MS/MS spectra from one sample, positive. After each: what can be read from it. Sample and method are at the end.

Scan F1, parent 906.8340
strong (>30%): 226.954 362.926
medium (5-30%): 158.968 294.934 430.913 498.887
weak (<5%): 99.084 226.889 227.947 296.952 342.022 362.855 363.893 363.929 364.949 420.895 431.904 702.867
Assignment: Reads as salt cluster ion (C13H9O22F6Na12+). A better scan would help confirm this. Eluted at 10.3 min.

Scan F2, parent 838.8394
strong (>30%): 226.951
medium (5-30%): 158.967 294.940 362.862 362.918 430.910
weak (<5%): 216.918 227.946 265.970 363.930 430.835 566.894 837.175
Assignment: Reads as salt cluster ion (C12H8O20F6Na11+). Eluted at 10.4 min.

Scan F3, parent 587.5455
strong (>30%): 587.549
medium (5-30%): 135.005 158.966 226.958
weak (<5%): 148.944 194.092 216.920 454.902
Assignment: Reads as inorganic or metal-containing ion. A better scan would help confirm this. Eluted at 10.6 min.

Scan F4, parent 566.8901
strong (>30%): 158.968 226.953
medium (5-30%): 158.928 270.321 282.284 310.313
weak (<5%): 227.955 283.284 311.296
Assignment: Reads as inorganic or metal-containing ion. Eluted at 10.6 min.

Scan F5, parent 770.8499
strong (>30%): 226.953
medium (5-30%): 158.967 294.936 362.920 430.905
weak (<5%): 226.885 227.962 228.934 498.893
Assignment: Reads as salt cluster ion (C11H7O18F6Na10+). Eluted at 10.6 min.

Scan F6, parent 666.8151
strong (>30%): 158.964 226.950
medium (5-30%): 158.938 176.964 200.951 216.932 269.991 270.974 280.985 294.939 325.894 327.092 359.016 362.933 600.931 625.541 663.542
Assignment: Reads as inorganic or metal-containing ion. Eluted at 10.6 min.

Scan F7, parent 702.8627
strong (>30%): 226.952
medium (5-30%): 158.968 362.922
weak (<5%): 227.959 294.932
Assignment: Reads as salt cluster ion (C7H14O21P2Na9+). A better scan would help confirm this. Eluted at 10.7 min.

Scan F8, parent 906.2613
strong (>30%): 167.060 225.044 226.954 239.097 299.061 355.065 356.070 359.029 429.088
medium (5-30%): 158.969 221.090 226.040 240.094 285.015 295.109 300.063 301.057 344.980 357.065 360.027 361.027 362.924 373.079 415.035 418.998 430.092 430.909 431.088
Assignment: Reads as siloxane background ion. Eluted at 10.9 min.

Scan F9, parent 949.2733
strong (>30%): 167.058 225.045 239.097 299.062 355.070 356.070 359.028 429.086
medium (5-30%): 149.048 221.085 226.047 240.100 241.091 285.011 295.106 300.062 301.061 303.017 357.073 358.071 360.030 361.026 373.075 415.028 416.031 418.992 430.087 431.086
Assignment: Reads as siloxane background ion. Eluted at 10.9 min.

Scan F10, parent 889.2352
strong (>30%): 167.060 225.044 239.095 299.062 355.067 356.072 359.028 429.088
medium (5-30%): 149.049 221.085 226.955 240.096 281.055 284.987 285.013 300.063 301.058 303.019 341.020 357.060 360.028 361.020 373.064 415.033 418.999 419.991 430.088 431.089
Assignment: Reads as siloxane background ion. Eluted at 10.9 min.

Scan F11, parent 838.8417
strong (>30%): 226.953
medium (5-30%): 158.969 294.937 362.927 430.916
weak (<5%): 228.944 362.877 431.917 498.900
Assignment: Reads as salt cluster ion (C12H8O20F6Na11+). Eluted at 11.0 min.

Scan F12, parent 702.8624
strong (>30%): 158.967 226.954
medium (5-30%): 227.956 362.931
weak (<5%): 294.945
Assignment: Reads as salt cluster ion (C7H14O21P2Na9+). A better scan would help confirm this. Eluted at 11.3 min.

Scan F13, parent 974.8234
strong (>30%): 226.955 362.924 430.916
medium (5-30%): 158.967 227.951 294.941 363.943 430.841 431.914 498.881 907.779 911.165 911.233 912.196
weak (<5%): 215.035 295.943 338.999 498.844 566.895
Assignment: Ion formula probably C63H108NO6+. A better scan would help confirm this. Some main peaks are unassigned, so the spectrum may be mixed. Eluted at 11.4 min.

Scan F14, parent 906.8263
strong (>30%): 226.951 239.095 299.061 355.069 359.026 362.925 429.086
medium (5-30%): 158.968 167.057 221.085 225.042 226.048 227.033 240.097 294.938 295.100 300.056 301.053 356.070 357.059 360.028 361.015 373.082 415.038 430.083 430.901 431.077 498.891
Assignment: Reads as salt cluster ion (C13H13O26Na14+). A better scan would help confirm this. Eluted at 11.4 min.

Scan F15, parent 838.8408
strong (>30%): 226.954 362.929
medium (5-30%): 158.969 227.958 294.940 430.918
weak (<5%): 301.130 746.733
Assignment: Reads as salt cluster ion (C12H8O20F6Na11+). Eluted at 11.6 min.

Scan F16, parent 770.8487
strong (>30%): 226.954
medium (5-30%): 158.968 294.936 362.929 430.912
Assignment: Reads as salt cluster ion (C11H7O18F6Na10+). Eluted at 11.7 min.

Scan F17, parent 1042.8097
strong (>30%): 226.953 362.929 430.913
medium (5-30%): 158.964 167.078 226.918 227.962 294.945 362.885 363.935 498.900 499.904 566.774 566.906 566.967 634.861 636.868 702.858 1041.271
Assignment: Reads as salt cluster ion (C15H11O26F6Na14+). Eluted at 11.8 min.

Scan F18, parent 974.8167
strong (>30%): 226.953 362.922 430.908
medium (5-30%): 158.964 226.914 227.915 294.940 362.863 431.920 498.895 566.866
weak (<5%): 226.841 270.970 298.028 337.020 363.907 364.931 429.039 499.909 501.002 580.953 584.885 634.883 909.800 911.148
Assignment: Ion formula probably C63H108NO6+. A better scan would help confirm this. Some main peaks are unassigned, so the spectrum may be mixed. Eluted at 12.0 min.

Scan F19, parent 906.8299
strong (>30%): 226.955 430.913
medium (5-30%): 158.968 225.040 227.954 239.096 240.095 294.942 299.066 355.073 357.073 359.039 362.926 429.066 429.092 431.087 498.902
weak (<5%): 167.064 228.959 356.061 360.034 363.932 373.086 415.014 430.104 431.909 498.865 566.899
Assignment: Reads as salt cluster ion (C13H13O26Na14+). A better scan would help confirm this. Eluted at 12.0 min.

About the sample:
Source given for the study: animalia
MS platform: maXis
Preparation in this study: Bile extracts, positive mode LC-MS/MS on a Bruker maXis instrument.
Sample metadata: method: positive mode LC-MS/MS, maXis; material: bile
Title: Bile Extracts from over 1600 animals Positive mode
Tags: Bile Acids, Animals, Bile Salts
MassIVE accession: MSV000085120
